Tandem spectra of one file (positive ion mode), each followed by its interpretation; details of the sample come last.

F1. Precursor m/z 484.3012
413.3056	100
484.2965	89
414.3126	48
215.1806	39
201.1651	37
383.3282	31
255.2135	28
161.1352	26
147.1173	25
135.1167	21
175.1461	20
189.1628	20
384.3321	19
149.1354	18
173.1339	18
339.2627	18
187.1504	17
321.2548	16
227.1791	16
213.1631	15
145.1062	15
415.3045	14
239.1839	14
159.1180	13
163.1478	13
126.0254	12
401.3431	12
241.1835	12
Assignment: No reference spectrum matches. No confident formula. Fragments with one fitting formula: 159.1180 C12H15+, 147.1173 C11H15+. Elutes at 310 s.

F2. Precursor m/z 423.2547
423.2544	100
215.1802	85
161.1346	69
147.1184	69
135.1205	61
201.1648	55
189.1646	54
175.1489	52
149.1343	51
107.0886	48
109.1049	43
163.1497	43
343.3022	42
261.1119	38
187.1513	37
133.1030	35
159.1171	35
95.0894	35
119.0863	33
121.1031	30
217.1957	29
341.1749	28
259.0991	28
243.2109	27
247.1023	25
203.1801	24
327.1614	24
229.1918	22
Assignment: Ion C24H39O4S+, likely [M+H-2H2O]+ of C24H42O6S; structure open. Estimated probability 0.75. Elutes at 312 s.
Peaks:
  423.2544: precursor
  343.3022: C24H39O+
  327.1614: C17H27O4S+
  261.1119: C15H17O4+
  259.0991: C12H19O4S+
  247.1023: C11H19O4S+
  243.2109: C18H27+
  217.1957: C16H25+
  215.1802: C16H23+
  203.1801: C15H23+
  201.1648: C15H21+
  189.1646: C14H21+
  187.1513: C11H23S+
  175.1489: C13H19+
  163.1497: C12H19+
  161.1346: C9H21S+
  159.1171: C12H15+
  147.1184: C11H15+
  119.0863: C9H11+
Structure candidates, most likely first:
  CC(CCCOS(=O)(=O)O)C1CCC2C3C(O)CC4CC(O)CCC4(C)C3CCC12C as [M+H-2H2O]+ 0.26
  CC(CCCOS(=O)(=O)O)C1CCC2C3CC=C4CC(O)CCC4(C)C3CCC12C as [M+H-H2O]+ 0.08
  CC(CCCOS(=O)(=O)O)C1CCC2C3CC(O)C4CC(O)CCC4(C)C3CCC12C as [M+H-2H2O]+ (in silico) 0.03
  none of these 0.63

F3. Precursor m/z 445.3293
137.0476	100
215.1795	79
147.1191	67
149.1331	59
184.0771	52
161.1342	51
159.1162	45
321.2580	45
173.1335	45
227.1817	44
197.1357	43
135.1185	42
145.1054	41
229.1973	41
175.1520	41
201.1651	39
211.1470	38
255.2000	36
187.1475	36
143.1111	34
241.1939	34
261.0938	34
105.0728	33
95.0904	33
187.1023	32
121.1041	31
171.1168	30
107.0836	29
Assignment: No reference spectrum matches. No confident formula. Fragments with one fitting formula: 173.1335 C13H17+, 149.1331 C11H17+, 135.1185 C10H15+. Elutes at 337 s.

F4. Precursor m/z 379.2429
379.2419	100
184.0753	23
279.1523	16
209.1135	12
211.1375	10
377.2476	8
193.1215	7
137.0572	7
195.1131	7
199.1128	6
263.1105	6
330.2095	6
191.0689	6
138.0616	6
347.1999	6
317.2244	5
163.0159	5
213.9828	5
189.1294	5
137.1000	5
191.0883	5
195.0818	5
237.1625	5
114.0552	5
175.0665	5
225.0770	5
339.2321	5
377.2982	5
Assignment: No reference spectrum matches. No confident formula. Fragments with one fitting formula: 114.0552 C5H8NO2+. Elutes at 359 s.

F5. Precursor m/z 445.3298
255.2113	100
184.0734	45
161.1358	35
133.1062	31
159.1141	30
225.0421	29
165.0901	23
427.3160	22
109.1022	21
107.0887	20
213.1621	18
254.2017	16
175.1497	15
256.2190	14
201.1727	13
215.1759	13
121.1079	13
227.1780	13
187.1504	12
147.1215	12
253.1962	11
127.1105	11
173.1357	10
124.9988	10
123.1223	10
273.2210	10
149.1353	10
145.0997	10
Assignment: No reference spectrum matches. No confident formula. Fragments with one fitting formula: 109.1022 C8H13+. Elutes at 367 s.

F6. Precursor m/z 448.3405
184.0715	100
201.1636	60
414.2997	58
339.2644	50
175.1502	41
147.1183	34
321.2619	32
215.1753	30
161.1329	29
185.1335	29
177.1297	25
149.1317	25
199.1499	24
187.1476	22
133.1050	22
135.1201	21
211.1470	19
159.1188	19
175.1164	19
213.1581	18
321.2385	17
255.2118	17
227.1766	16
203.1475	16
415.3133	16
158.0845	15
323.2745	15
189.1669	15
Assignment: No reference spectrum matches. No confident formula. Fragments with one fitting formula: 161.1329 C12H17+. Elutes at 376 s.

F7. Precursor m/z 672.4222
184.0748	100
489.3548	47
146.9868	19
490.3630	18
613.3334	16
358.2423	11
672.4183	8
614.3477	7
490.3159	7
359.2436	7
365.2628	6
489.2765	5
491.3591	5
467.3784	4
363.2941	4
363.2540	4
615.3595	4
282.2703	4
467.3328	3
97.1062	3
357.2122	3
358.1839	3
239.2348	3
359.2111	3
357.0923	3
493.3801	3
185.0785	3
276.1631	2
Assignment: Best ion formula, uncertain: C35H63NO9P+. Elutes at 408 s.
Peaks:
  672.4183: precursor
  614.3477: C31H53NO9P+
  489.3548: C30H49O5+
  359.2436: C19H35O6+

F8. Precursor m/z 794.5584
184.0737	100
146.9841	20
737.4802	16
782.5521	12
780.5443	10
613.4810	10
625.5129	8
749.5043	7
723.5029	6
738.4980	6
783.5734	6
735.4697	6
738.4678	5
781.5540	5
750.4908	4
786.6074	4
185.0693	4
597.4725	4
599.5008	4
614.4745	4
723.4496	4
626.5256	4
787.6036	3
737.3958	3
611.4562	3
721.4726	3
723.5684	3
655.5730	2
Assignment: Best ion formula, uncertain: C45H79NO8P+. Elutes at 521 s.

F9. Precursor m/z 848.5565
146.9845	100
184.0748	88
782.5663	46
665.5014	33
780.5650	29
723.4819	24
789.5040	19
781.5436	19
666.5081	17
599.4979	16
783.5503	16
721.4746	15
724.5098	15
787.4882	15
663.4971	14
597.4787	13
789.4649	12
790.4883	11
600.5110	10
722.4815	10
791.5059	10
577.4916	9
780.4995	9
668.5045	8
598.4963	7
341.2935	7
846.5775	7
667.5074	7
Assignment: Best ion formula, uncertain: C46H84KNO8P+. This ion alone may not settle the call. Estimated probability 0.57. Elutes at 524 s.
Peaks:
  791.5059: C43H77KO8P+
  780.4995: C41H76KNO8P+

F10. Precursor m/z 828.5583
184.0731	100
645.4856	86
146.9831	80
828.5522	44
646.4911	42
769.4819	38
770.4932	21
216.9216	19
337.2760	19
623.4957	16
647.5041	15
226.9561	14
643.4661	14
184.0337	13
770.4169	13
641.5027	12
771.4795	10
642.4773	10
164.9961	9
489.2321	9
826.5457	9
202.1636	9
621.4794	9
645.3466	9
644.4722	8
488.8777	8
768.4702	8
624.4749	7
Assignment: Best ion formula, uncertain: C48H79NO8P+. A better scan would help confirm this. Estimated probability 0.68. Elutes at 558 s.
Peaks:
  769.4819: C45H70O8P+
  643.4661: C36H68O7P+
  624.4749: C36H67NO5P+
  337.2760: C21H37O3+
  184.0731: C5H15NO4P+
  164.9961: C4H6O5P+
  146.9831: C4H4O4P+

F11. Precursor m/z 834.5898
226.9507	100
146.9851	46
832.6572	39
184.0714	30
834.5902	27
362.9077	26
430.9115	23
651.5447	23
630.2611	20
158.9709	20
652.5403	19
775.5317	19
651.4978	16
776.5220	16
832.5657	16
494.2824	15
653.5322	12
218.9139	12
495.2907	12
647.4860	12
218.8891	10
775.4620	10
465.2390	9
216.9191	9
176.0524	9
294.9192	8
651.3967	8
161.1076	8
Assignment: The ion is C48H85NO8P+. A better scan would help confirm this. Elutes at 626 s.

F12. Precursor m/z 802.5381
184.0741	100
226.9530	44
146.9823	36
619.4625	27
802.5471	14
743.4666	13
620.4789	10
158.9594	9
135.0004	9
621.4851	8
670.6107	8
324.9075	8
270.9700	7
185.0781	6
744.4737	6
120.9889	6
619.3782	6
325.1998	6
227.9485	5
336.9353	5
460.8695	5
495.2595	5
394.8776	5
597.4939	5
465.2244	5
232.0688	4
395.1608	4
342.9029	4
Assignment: Best ion formula, uncertain: C46H77NO8P+. Estimated probability 0.75. Elutes at 684 s.
Peaks:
  802.5471: precursor
  743.4666: C43H68O8P+
  619.3782: C35H56O7P+
  597.4939: C39H65O4+
  395.1608: C20H28O6P+
  325.1998: C18H29O5+
  184.0741: C5H15NO4P+

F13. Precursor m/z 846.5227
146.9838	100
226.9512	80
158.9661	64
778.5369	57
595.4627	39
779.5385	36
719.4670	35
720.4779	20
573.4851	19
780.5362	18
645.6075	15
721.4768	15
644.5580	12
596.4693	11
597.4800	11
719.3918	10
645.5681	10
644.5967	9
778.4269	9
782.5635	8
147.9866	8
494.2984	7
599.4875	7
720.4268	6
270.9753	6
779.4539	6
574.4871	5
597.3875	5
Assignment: Best ion formula, uncertain: C45H78NNaO10P+. This ion alone may not settle the call. Estimated probability 0.56. Elutes at 695 s.
Peaks:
  719.3918: C37H61NaO10P+
  644.5967: C42H78NO3+
  146.9838: C4H4O4P+

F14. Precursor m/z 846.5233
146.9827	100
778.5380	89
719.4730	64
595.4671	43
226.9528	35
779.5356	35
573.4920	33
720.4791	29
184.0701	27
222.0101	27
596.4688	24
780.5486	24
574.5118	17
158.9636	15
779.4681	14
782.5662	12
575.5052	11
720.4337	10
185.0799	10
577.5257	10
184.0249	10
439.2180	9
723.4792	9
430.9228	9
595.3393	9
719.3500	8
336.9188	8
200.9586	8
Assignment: Best ion formula, uncertain: C45H78NNaO10P+. This ion alone may not settle the call. Estimated probability 0.80. Elutes at 740 s.
Peaks:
  573.4920: C37H65O4+
  184.0249: C7H6NO5+
  146.9827: C2H5NaO4P+

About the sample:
Source given for the study: animalia
Acquired on: maXis
Preparation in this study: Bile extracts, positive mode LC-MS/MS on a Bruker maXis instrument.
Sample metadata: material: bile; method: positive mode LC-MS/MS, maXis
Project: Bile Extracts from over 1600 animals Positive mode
